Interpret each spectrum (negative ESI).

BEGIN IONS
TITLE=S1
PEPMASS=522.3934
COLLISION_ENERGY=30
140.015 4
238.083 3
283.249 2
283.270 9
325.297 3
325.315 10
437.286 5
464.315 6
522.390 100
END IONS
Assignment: Best ion formula, uncertain: C27H57NO6P-. Another ion of the same compound would help confirm this. Observed at 3.1 min.

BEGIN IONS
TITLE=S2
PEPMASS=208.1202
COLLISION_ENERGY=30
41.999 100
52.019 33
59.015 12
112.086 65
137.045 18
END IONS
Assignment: Fragments with one fitting formula: 59.015 C2H3O2-. Observed at 3.1 min.

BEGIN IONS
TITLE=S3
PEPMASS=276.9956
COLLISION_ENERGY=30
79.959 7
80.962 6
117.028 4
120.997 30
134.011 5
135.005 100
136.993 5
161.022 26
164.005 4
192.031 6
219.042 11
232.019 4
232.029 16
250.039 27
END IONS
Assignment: Formula candidates: C8H9N2O5S2-, score 0.49. The spectrum may be mixed. Observed at 3.1 min.

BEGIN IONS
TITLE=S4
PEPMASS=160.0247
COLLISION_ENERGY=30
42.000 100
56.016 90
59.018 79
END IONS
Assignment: C5H6NO5-; most likely C5H7NO5 as [M-H]-. No structure assigned. Much of the strong signal is not assigned to this ion. Observed at 3.1 min.

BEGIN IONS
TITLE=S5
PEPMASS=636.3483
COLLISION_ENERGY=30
59.014 3
141.015 34 C4H6NaO4-
343.226 4
466.332 100 C23H49NO6P- (loss of C5H7NaO5)
562.305 13
562.342 11
576.325 4
576.361 4
END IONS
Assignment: Best ion formula, uncertain: C28H56NNaO11P-. Another ion of the same compound would help confirm this. Observed at 3.1 min.

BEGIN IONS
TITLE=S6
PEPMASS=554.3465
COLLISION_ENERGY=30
224.069 3
255.233 48 C16H31O2-
466.332 2
480.311 100 C23H47NO7P- (loss of C3H6O2)
END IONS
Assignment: Probably LPC 16:0, C24H50NO7P, as [M+CH3COO]-. Observed at 3.1 min.

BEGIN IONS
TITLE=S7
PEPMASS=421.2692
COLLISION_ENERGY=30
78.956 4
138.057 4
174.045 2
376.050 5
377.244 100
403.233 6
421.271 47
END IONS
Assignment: Formula candidates: C23H37N2O5-, score 0.24. Observed at 3.2 min.

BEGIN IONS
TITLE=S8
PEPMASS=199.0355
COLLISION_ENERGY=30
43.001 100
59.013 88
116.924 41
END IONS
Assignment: Best ion formula, uncertain: C7H7N2O5-. Much of the strong signal is not assigned to this ion. Observed at 3.2 min.

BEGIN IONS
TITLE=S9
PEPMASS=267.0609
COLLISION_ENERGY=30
59.013 15 C2H3O2-
61.989 100
96.963 20
97.027 20
END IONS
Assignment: Best ion formula, uncertain: C11H11N2O6-. Observed at 3.3 min.

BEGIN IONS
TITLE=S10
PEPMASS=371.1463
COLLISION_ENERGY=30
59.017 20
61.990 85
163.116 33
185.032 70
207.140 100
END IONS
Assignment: Formula candidates: C17H27N2O3S2-, score 0.20. Observed at 3.3 min.

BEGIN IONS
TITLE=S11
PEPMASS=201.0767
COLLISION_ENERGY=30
59.014 100 C2H3O2- (loss of C7H10O3)
END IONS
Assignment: Best ion formula, uncertain: C9H13O5-. The spectrum may be mixed. Observed at 3.3 min.

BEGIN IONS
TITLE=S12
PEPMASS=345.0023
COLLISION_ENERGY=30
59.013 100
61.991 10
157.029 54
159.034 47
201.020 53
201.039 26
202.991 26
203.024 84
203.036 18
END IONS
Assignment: Fragments with one fitting formula: 59.013 C2H3O2-. The spectrum may be mixed. Observed at 3.3 min.

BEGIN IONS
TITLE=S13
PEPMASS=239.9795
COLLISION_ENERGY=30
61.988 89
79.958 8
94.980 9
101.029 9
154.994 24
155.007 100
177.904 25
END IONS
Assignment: Formula candidates: C5H6NO8S-, score 0.85. The spectrum may be mixed. Observed at 3.4 min.

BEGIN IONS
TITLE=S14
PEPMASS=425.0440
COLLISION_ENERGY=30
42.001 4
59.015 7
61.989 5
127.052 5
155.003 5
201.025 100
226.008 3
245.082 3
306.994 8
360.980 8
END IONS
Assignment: Fragments with one fitting formula: 59.015 C2H3O2-. Formula candidates: C20H13N2O7S-, score 0.12. The spectrum may be mixed. Observed at 3.4 min.

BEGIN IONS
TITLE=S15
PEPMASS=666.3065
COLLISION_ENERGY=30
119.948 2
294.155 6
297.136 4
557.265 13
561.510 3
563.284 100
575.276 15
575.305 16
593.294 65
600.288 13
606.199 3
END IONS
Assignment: Formula candidates: C40H44NO8-, score 0.25. Observed at 3.5 min.

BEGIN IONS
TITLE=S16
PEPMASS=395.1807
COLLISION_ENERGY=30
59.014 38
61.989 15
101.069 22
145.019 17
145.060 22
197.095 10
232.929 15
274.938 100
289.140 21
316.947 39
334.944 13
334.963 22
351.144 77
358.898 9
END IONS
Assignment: Fragments with one fitting formula: 145.060 C5H9N2O3-, 59.014 C2H3O2-. Observed at 3.6 min.

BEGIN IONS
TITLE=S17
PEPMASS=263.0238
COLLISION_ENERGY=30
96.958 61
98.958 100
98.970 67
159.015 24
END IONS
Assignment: Best ion formula, uncertain: C6H13O9S-. What was isolated is the M+2 isotope of that ion. Observed at 3.6 min.

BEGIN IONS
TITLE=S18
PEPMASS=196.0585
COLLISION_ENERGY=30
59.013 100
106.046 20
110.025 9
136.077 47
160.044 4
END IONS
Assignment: Fragments with one fitting formula: 59.013 C2H3O2-. Observed at 3.7 min.

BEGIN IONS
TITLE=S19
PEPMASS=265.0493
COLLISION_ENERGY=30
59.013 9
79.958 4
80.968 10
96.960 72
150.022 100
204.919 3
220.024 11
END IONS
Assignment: Fragments with one fitting formula: 59.013 C2H3O2-. Formula candidates: C8H13N2O6S-, score 0.37. The spectrum may be mixed. Observed at 3.7 min.

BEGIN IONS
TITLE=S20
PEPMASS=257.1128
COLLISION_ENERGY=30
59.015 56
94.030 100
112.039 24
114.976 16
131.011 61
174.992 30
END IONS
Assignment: Formula candidates: C11H17N2O5-, score 0.72. Top candidate: [M-H]- of C11H18N2O5. Assuming C11H17N2O5-: fragment formulas: 131.011 C3H3N2O4-, 112.039 C5H6NO2-, 94.030 C5H4NO-, 59.015 C2H3O2-. Observed at 3.7 min.

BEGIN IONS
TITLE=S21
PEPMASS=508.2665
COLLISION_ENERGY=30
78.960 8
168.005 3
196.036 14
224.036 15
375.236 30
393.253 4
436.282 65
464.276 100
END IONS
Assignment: Precursor loses CO2 to 464.276. Formula candidates: C25H38N3O8-, score 0.32. Observed at 3.7 min.

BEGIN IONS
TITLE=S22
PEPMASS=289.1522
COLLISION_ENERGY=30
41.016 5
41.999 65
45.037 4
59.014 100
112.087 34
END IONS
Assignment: Fragments with one fitting formula: 59.014 C2H3O2-. Formula candidates: C11H21N4O5-, score 0.38. Observed at 3.8 min.

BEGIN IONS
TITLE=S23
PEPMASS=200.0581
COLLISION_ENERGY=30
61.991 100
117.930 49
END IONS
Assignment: Best ion formula, uncertain: C5H14NO5S-. Another ion of the same compound would help confirm this. Much of the strong signal is not assigned to this ion. The spectrum may be mixed. Observed at 3.8 min.

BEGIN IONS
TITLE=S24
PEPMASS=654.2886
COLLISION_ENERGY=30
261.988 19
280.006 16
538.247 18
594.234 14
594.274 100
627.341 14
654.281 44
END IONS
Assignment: Formula candidates: C28H49NO14P-, score 0.31. Observed at 3.8 min.

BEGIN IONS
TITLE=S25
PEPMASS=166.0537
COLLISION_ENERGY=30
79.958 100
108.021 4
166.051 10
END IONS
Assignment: Best ion formula, uncertain: C5H12NO3S-. Observed at 3.8 min.

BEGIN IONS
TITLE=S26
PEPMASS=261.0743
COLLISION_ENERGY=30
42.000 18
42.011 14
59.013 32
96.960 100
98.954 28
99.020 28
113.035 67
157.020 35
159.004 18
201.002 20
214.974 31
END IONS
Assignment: Fragments with one fitting formula: 113.035 C4H5N2O2-, 59.013 C2H3O2-. Observed at 3.9 min.

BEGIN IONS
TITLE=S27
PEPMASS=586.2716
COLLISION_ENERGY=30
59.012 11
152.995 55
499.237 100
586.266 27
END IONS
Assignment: Best ion formula, uncertain: C28H45NO10P-. A better scan would help confirm this. Observed at 3.9 min.

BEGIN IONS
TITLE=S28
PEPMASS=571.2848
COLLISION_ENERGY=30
152.994 2
241.015 2
255.230 4
315.047 3 C9H16O10P-
391.227 2 C19H36O6P- (loss of C6H12O6)
409.252 1 C23H38O4P- (loss of C2H10O8)
571.289 100 C25H48O12P- (precursor)
END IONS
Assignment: The ion is C25H48O12P-. Class: Glycerophospholipids. Observed at 4.0 min.

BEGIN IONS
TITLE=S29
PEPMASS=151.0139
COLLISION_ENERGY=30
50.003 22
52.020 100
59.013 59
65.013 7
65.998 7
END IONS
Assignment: Fragments with one fitting formula: 59.013 C2H3O2-, 52.020 C3H2N-. Observed at 4.0 min.

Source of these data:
Acquired on: ABI Sciex 6600 TripleTOF
Preparation in this study: Frozen holobiont ground, extracted with methanol/acetonitrile/water (2:2:1), dried, reconstituted in acetonitrile/water; HILIC (BEH Amide) LC-MS/MS on TripleTOF 6600, IDA, positive and negative modes.
Sample metadata: run type: pooled QC; method: HILIC, negative mode; material: Holobiont; chromatography: HILIC; ACQUITY UPLC BEH Amide (100 x 2.1mm,1.7um); sample source: holobiont
Dataset: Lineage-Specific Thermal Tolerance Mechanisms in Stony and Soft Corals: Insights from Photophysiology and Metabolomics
